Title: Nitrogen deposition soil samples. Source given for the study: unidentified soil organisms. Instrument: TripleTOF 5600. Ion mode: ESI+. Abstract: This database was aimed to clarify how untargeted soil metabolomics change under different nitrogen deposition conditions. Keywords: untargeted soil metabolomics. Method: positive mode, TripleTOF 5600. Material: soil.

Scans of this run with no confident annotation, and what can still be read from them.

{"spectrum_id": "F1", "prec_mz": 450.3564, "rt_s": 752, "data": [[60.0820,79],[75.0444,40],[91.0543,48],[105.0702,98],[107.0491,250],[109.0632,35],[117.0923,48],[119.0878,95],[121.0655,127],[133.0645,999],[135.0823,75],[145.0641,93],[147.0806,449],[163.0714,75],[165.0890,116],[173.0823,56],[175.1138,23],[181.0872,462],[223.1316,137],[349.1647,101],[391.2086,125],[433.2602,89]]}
Ion formula probably C27H48NO4+. Confidence 0.53.
Fragment ions: 60.0820 C3H10N+; 91.0543 C7H7+; 105.0702 C8H9+; 107.0491 C7H7O+; 117.0923 C6H13O2+; 121.0655 C8H9O+; 133.0645 C9H9O+; 145.0641 C10H9O+; 147.0806 C10H11O+; 173.0823 C8H13O4+; 181.0872 C10H13O3+; 223.1316 C13H19O3+

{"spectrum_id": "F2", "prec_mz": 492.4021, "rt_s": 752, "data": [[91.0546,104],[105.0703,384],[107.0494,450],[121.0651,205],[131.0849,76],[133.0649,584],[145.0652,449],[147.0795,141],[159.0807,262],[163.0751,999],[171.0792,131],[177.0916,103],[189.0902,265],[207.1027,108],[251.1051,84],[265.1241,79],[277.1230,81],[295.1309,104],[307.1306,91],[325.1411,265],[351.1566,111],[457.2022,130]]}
Fragments with one fitting formula: 105.0703 C8H9+, 91.0546 C7H7+. Formula candidates: C30H54NO4+ (score 0.39, explains 73%).

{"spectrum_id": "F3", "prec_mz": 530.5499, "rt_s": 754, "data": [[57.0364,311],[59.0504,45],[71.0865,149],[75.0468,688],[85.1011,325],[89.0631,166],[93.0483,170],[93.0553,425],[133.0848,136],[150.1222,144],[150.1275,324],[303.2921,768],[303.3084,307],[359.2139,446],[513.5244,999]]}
Probably MG O-30:0, C33H68O3, as [M+NH4]+. Confidence 0.70.
Fragment ions: 59.0504 C3H7O+; 71.0865 C5H11+; 85.1011 C6H13+; 93.0553 C3H9O3+; 303.2921 C18H39O3+; 513.5244 C33H69O3+ loss of NH3

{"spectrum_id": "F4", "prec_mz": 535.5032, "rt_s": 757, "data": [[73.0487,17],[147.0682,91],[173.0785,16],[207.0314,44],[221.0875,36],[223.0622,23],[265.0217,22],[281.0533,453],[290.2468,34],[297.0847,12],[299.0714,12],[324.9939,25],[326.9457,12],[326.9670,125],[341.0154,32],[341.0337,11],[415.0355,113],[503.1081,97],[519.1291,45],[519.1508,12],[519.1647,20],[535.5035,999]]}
Reads as siloxane background ion. Confidence 0.95.

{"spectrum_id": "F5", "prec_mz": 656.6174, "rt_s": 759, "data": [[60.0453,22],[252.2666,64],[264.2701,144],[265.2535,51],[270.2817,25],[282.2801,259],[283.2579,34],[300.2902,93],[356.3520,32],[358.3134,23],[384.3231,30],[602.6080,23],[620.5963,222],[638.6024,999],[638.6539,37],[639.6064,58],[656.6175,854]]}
The ion is C40H82NO5+.

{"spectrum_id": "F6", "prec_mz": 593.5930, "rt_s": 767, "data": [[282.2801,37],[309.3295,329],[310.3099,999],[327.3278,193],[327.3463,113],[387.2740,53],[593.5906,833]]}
Formula candidates: C38H77N2O2+ (score 0.12, explains 80%).

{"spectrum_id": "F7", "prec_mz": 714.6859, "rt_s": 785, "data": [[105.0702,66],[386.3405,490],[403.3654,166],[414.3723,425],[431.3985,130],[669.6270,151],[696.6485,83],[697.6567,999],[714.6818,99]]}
Likely formula C46H84N2O2 ([M+NH4]+, ion C46H88N3O2+). Confidence 0.74.
Structure candidates for C46H84N2O2 [M+NH4]+, most likely first: CCCCCCCCCCCCCCCCCCCC(=O)NCc1cccc(CNC(=O)CCCCCCCCCCCCCCCCC)c1 (in silico) (16%); not listed (84%)
Fragment ions: 105.0702 C8H9+; 386.3405 C26H44NO+; 414.3723 C28H48NO+; 431.3985 C28H51N2O+; 669.6270 C44H81N2O2+ loss of C2H7N; 697.6567 C46H85N2O2+ loss of NH3; 714.6818 C46H88N3O2+ (precursor)

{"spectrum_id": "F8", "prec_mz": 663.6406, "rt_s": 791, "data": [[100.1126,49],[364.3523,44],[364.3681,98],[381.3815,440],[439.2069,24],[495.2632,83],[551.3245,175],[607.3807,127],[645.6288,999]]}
Likely formula C42H82N2O3 ([M+H]+, ion C42H83N2O3+). Confidence 0.74.
Structure candidates, most likely first: CCCCCCC(O)CCCCCCCCCCC(=O)NCCCCCCNC(=O)CCCCCCCCCCC(O)CCCCCC as [M+H-H2O]+ (6%); CCCCCCCCC=CCCCCCCCC(=O)NCCCCCCNC(=O)CCCCCCCCCCC(O)CCCCCC as [M+H]+ (in silico) (6%); not listed (88%)
Fragment ions: 100.1126 C6H14N+; 381.3815 C24H49N2O+; 645.6288 C42H81N2O2+ loss of H2O

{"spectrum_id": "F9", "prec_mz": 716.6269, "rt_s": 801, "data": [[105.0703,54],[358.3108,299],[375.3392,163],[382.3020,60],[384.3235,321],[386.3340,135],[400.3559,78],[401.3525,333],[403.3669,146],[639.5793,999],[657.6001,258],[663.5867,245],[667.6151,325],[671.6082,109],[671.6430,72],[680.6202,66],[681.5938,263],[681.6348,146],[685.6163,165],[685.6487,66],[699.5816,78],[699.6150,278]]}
Mass differences fit H2O + NH3 to 681.5938, CH3NO to 671.6082. Fragments with one fitting formula: 105.0703 C8H9+.

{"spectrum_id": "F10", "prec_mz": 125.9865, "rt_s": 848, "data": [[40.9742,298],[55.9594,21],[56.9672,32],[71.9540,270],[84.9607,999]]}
Reads as inorganic or metal-containing ion. This scan alone may not settle the call. Confidence 0.61.

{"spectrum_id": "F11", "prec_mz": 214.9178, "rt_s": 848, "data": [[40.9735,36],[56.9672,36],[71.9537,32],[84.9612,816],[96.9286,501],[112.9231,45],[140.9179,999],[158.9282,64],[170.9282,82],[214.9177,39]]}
Reads as inorganic or metal-containing ion. Confidence 0.80.

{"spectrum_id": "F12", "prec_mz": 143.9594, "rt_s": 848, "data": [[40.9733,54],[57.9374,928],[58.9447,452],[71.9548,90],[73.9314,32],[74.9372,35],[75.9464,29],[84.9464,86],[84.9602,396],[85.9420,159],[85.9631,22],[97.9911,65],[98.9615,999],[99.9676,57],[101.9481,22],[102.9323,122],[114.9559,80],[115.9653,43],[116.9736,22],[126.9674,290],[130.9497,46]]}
Reads as inorganic or metal-containing ion. Confidence 0.80.

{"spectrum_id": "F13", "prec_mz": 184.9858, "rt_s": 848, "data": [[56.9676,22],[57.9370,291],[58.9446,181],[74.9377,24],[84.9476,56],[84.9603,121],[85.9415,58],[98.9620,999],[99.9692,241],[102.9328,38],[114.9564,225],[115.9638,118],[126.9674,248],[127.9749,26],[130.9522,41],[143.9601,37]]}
Reads as inorganic or metal-containing ion. Confidence 0.80.

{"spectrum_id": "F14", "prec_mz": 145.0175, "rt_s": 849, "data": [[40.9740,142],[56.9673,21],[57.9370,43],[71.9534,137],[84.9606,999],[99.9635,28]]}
Reads as inorganic or metal-containing ion. Confidence 0.80.

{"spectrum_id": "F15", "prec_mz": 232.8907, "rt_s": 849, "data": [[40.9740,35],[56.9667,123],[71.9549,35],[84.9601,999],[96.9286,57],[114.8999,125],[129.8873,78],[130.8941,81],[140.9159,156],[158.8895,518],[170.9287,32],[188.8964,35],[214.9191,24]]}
Reads as inorganic or metal-containing ion. Confidence 0.80.

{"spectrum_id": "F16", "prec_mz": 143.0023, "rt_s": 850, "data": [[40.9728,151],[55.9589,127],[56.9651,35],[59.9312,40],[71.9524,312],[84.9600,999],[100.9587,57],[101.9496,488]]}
Reads as inorganic or metal-containing ion. Confidence 0.80.

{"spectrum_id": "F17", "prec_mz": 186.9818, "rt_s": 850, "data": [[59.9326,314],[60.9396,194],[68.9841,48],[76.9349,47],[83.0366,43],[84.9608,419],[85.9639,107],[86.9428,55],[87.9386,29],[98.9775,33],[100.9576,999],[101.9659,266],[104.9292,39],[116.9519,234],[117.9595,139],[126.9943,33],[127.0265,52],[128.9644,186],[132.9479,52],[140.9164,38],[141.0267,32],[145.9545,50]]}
Reads as inorganic or metal-containing ion. Confidence 0.80.

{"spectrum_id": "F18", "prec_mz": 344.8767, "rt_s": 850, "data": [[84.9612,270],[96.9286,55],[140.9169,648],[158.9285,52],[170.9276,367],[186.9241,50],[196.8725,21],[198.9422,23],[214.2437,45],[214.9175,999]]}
Reads as inorganic or metal-containing ion. Confidence 0.80.

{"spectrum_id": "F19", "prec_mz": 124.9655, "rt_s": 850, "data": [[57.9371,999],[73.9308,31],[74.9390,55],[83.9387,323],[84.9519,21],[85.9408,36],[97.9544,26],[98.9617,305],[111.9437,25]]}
Reads as inorganic or metal-containing ion. Confidence 0.80.

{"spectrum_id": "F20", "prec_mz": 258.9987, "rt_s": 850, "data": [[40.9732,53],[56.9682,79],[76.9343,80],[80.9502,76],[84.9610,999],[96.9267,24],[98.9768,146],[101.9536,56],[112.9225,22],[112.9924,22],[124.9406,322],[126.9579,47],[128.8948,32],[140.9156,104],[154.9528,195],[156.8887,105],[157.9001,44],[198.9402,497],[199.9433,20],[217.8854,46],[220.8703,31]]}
Reads as inorganic or metal-containing ion. Confidence 0.80.

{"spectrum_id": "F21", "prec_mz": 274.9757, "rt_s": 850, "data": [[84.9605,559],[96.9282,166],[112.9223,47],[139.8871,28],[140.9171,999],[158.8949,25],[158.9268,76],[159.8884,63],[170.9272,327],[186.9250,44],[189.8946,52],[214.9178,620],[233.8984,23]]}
Reads as inorganic or metal-containing ion. Confidence 0.80.

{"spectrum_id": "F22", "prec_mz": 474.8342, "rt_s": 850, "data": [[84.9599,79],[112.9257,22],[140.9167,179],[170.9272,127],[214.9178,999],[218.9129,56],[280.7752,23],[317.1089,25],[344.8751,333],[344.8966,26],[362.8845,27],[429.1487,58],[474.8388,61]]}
Reads as inorganic or metal-containing ion. Confidence 0.80.
